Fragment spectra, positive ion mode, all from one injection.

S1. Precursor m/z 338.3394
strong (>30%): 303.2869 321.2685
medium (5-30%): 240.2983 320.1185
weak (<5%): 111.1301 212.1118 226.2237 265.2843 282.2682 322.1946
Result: Tentative composition C22H44NO+. A better scan would help confirm this. Some main peaks are unassigned, so the spectrum may be mixed. Observed at 2.2 min.

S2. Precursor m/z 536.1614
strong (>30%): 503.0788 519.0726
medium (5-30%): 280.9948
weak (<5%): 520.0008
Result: Reads as siloxane background ion. A better scan would help confirm this. (p = 0.93). Observed at 2.4 min.

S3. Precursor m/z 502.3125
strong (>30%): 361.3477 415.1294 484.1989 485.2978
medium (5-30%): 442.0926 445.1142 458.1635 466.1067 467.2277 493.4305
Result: Tentative composition C29H44NO6+. A better scan would help confirm this. Some main peaks are unassigned, so the spectrum may be mixed. Observed at 2.5 min.

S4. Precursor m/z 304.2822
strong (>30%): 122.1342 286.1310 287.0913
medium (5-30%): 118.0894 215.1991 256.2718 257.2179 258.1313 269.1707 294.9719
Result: The ion is C17H38NO3+. A better scan would help confirm this. Some main peaks are unassigned, so the spectrum may be mixed. Observed at 2.6 min.

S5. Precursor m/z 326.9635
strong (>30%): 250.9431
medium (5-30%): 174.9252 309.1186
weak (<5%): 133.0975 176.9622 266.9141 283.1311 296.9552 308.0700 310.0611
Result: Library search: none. Tentative formulas, best first: C10H9FKN2O3S2+ (score 0.51, explains 37%). The first would be C10H9FN2O3S2 as [M+K]+. Observed at 2.6 min.

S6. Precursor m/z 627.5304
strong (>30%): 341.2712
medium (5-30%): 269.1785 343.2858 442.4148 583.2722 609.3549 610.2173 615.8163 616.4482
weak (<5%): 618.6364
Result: Tentative composition C41H71O4+. A better scan would help confirm this. Observed at 2.6 min.

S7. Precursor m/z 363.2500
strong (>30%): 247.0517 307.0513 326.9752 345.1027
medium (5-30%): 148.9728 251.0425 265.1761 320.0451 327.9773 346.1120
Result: Tentative composition C22H35O4+. A better scan would help confirm this. Some main peaks are unassigned, so the spectrum may be mixed. Observed at 2.7 min.

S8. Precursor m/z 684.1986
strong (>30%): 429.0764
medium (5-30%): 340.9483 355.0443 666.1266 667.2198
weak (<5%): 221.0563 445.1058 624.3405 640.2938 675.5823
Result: Reads as siloxane background ion. A better scan would help confirm this. (p = 0.93). Observed at 2.7 min.

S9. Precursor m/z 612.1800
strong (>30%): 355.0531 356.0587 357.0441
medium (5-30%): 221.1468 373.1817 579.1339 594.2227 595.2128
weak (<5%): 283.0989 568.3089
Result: Reads as siloxane background ion. A better scan would help confirm this. (p = 0.93). Observed at 2.9 min.

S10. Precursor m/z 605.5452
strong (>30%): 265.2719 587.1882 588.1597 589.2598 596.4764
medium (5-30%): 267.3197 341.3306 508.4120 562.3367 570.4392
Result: The ion is C39H73O4+. A better scan would help confirm this. Observed at 2.9 min.

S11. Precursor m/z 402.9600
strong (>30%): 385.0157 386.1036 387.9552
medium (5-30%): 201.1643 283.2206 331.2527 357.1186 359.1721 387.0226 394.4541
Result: Reads as inorganic or metal-containing ion. A better scan would help confirm this. (p = 0.77). Observed at 3.1 min.

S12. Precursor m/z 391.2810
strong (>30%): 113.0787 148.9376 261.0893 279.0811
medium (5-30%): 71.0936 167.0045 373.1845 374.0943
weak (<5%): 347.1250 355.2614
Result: Tentative composition C24H39O4+. A better scan would help confirm this. Some main peaks are unassigned, so the spectrum may be mixed. Observed at 3.2 min.

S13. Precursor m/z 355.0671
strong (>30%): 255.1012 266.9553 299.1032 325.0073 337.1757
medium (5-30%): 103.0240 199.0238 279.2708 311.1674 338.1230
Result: Reads as siloxane background ion. A better scan would help confirm this. (p = 0.93). Observed at 3.3 min.

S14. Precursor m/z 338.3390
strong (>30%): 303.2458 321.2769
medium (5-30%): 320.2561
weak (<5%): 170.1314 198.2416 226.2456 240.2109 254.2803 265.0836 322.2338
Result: The ion is C22H44NO+. A better scan would help confirm this. Some main peaks are unassigned, so the spectrum may be mixed. Observed at 3.3 min.

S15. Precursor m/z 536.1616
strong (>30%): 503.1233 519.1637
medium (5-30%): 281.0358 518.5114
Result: Reads as siloxane background ion. A better scan would help confirm this. (p = 0.93). Observed at 3.4 min.

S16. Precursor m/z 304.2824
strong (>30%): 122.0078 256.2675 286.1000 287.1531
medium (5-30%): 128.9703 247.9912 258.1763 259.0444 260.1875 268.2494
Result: The ion is C17H38NO3+. A better scan would help confirm this. Some main peaks are unassigned, so the spectrum may be mixed. Observed at 3.6 min.

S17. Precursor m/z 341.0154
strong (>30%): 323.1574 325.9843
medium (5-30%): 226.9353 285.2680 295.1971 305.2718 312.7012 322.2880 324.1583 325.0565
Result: Reads as inorganic or metal-containing ion. A better scan would help confirm this. (p = 0.78). Observed at 3.7 min.

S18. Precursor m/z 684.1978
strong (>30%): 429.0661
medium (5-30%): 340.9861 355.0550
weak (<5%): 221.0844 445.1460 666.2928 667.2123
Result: Reads as siloxane background ion. A better scan would help confirm this. (p = 0.93). Observed at 3.8 min.

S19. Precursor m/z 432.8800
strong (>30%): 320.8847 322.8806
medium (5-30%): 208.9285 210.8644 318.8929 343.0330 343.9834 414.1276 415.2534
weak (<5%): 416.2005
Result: Reads as inorganic or metal-containing ion. A better scan would help confirm this. (p = 0.74). Observed at 3.8 min.

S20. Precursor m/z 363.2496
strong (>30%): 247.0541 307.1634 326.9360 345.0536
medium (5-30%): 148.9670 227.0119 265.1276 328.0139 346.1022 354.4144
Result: Tentative composition C22H35O4+. A better scan would help confirm this. Some main peaks are unassigned, so the spectrum may be mixed. Observed at 3.8 min.

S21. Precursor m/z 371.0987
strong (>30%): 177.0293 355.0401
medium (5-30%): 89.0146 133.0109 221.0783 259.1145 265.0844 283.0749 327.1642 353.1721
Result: Reads as siloxane background ion. A better scan would help confirm this. (p = 0.93). Observed at 3.9 min.

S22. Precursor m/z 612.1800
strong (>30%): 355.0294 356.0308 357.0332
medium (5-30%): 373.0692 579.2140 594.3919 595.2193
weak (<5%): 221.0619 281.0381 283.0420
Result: Reads as siloxane background ion. A better scan would help confirm this. (p = 0.93). Observed at 4.0 min.

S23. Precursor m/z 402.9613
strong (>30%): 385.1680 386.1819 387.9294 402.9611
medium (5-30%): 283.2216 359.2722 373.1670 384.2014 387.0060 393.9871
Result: Reads as inorganic or metal-containing ion. A better scan would help confirm this. (p = 0.78). Observed at 4.1 min.

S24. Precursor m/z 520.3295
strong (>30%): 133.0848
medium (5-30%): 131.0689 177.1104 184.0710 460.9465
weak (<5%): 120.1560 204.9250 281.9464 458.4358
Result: Likely undecaethylene glycol, OCCOCCOCCOCCOCCOCCOCCOCCOCCOCCOCCO (C22H46O12, [M+NH4]+). (p = 0.85). Observed at 4.2 min.
Assigned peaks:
  131.0689 C6H11O3+
  133.0848 C6H13O3+ from *CCOCCOCCO
  177.1104 C8H17O4+ from *CCOCCOCCOCCO
Possible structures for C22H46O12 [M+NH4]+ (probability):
  undecaethylene glycol, OCCOCCOCCOCCOCCOCCOCCOCCOCCOCCOCCO, p=0.85
  other, p=0.15

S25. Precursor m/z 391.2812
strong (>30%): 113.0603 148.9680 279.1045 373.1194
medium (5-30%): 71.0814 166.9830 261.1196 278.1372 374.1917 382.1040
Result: Tentative composition C24H39O4+. A better scan would help confirm this. Some main peaks are unassigned, so the spectrum may be mixed. Observed at 4.3 min.

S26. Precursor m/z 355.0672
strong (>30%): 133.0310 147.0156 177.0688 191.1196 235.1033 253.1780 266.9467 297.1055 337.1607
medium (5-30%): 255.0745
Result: Reads as siloxane background ion. A better scan would help confirm this. (p = 0.93). Observed at 4.3 min.

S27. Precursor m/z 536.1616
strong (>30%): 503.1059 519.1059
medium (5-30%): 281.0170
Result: Reads as siloxane background ion. A better scan would help confirm this. (p = 0.93). Observed at 4.4 min.

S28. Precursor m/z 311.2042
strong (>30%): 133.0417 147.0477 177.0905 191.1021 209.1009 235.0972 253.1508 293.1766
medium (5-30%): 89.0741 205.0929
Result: Tentative composition C14H31O7+. A better scan would help confirm this. Some main peaks are unassigned, so the spectrum may be mixed. Observed at 4.5 min.

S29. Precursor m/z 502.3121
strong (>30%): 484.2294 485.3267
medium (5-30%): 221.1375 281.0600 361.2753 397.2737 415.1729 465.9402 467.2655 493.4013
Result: Tentative composition C29H44NO6+. A better scan would help confirm this. Some main peaks are unassigned, so the spectrum may be mixed. Observed at 4.6 min.

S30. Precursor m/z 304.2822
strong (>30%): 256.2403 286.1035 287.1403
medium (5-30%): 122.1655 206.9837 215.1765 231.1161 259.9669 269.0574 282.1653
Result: The ion is C17H38NO3+. A better scan would help confirm this. Some main peaks are unassigned, so the spectrum may be mixed. Observed at 4.7 min.

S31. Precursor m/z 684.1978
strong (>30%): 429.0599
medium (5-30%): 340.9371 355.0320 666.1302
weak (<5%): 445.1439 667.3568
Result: Reads as siloxane background ion. A better scan would help confirm this. (p = 0.93). Observed at 4.8 min.

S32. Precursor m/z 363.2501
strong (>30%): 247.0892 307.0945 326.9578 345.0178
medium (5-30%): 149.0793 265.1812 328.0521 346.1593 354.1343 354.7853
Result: Tentative composition C22H35O4+. A better scan would help confirm this. Some main peaks are unassigned, so the spectrum may be mixed. Observed at 4.8 min.

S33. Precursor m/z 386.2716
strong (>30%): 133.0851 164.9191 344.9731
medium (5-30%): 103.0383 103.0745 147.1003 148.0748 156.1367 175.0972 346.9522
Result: Tentative composition C17H40NO8+. Observed at 4.9 min.

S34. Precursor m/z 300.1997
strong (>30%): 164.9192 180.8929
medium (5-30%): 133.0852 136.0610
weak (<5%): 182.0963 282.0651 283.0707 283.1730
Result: The ion is C12H30NO7+. Some main peaks are unassigned, so the spectrum may be mixed. Observed at 4.9 min.

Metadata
Species: Homo sapiens
Acquired on: LTQ Orbitrap Velos
Preparation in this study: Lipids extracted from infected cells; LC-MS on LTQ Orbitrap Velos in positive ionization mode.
Run details: strain: 2B4; time: 60 h post-infection; dose: MOI 5; material: cells; method: lipidomics, positive ionization, LTQ Orbitrap Velos; treatment: icSARS-CoV infection
Dataset: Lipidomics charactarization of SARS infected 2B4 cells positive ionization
